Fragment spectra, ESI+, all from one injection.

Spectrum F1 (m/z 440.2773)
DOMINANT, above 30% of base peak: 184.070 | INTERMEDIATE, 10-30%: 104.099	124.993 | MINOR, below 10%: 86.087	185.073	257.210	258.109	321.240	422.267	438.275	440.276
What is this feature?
Ion formula probably C20H43NO7P+. It comes off at 5.5 min.

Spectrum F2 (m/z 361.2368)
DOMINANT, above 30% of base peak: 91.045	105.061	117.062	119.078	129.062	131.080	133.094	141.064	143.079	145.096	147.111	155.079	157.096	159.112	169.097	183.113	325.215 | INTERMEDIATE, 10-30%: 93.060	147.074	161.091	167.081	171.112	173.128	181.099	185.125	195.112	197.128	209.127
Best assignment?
Ion formula probably C22H33O4+. Much of the strong signal is not assigned to this ion. It comes off at 5.5 min.

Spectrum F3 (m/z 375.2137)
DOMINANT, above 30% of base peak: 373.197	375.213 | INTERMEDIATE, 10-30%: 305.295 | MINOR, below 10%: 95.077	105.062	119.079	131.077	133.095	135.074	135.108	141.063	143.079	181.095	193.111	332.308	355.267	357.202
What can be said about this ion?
Ion formula probably C20H32NaO5+. It comes off at 5.5 min.

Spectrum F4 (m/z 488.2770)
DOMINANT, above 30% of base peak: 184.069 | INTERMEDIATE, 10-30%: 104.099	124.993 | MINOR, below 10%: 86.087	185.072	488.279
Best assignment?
Ion formula C24H43NO7P+; adduct and structure open. It comes off at 5.5 min.

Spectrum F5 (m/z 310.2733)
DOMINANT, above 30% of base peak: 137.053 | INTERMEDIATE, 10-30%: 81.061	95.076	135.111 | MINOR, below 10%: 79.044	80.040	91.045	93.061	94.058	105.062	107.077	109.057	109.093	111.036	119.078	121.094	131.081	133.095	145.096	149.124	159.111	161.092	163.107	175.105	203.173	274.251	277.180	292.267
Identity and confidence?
No confident formula. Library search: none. It comes off at 5.7 min.

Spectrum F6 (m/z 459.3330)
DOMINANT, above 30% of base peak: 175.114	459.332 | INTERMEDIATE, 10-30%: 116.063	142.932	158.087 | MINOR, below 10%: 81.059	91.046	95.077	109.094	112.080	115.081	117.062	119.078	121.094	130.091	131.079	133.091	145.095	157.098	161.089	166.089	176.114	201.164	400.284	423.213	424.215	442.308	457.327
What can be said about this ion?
Ion formula probably C26H43N4O3+. It comes off at 5.7 min.

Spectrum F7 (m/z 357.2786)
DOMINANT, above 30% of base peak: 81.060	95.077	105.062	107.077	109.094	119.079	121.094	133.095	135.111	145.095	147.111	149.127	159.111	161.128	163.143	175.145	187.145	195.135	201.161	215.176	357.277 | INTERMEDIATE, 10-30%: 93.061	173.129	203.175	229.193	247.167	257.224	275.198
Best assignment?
Ion formula probably C24H37O2+. Much of the strong signal is not assigned to this ion. It comes off at 5.7 min.

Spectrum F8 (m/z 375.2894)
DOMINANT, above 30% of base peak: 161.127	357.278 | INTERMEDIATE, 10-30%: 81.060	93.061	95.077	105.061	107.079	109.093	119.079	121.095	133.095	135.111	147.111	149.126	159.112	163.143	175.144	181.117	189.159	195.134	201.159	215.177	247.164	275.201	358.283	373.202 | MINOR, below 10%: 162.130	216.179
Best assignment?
Ion formula C24H39O3+; adduct and structure open. Much of the strong signal is not assigned to this ion. It comes off at 5.8 min.

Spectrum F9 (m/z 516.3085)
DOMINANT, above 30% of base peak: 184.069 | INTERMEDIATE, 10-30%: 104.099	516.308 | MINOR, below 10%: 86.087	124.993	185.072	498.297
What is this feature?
Ion formula C26H47NO7P+; adduct and structure open. A better scan would help confirm this. It comes off at 5.9 min.

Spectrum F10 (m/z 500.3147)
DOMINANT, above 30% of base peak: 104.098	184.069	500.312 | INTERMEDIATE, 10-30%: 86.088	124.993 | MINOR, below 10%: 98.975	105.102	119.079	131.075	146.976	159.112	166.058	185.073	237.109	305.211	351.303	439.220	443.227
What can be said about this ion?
Ion formula probably C26H47NO6P+. A better scan would help confirm this. Much of the strong signal is not assigned to this ion. It comes off at 5.9 min.

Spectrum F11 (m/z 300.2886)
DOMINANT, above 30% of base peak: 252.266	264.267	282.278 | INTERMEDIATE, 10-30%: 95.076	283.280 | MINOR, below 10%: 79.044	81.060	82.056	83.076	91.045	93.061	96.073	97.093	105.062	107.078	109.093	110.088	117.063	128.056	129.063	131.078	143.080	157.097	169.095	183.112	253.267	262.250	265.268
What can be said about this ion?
Likely formula C18H37NO2 ([M+H]+, ion C18H38NO2+). It comes off at 5.9 min.

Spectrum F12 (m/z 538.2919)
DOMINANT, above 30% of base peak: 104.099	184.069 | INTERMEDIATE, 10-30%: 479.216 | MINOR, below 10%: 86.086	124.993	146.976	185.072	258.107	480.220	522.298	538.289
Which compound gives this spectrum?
Ion formula probably C26H46NNaO7P+. A better scan would help confirm this. It comes off at 5.9 min.

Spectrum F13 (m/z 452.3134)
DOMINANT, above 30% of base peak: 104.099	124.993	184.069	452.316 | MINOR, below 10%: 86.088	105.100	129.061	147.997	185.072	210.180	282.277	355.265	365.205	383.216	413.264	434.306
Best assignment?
Ion formula probably C22H47NO6P+. A better scan would help confirm this. Much of the strong signal is not assigned to this ion. It comes off at 5.9 min.

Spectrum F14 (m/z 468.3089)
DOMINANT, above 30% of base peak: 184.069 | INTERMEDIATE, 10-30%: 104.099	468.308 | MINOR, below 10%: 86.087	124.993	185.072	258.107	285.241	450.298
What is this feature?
Ion formula C22H47NO7P+; adduct and structure open. A better scan would help confirm this. It comes off at 6.0 min.

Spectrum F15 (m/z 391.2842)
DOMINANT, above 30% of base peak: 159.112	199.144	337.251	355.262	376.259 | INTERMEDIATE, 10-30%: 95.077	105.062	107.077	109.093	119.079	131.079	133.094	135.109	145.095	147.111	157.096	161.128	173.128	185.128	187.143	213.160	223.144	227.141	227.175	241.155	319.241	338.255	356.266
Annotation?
Ion formula C24H39O4+; adduct and structure open. Much of the strong signal is not assigned to this ion. It comes off at 6.0 min.

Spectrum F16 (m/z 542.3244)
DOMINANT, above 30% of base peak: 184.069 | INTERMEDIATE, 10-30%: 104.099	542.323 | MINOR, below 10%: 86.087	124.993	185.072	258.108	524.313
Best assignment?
Ion formula C28H49NO7P+; adduct and structure open. It comes off at 6.1 min.

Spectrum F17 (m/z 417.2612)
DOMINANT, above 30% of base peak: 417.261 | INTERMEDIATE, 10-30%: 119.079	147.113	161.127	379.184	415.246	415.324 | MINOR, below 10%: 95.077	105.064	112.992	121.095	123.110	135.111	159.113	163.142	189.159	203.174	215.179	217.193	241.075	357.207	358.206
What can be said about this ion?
Ion formula probably C23H38NaO5+. A better scan would help confirm this. It comes off at 6.2 min.

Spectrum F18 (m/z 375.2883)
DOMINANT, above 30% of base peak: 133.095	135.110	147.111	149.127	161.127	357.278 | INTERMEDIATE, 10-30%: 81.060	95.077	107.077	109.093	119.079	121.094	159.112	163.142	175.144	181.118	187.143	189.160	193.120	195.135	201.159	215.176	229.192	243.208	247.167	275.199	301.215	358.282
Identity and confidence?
Ion formula probably C24H39O3+. Much of the strong signal is not assigned to this ion. It comes off at 6.3 min.

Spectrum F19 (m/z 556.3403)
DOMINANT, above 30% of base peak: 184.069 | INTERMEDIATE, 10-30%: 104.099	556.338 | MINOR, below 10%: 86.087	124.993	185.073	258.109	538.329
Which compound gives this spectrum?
Ion formula C29H51NO7P+; adduct and structure open. A better scan would help confirm this. It comes off at 6.3 min.

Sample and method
Organism or sample type: Kyphosus hawaiiensis
Acquired on: maXis
Preparation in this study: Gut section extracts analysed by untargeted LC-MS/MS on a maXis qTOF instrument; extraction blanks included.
Study design: Untargeted metabolomics of gut sections from Kyphosus fish fed monodiets of seaweeds (Sargassum, Gracilaria or a mixture) in captivity, compared with wild-caught fish. The design compares diets and gut sections.
Sample: material: gut (foregut or midgut); setting: wild-caught; treatment: wild diet
Data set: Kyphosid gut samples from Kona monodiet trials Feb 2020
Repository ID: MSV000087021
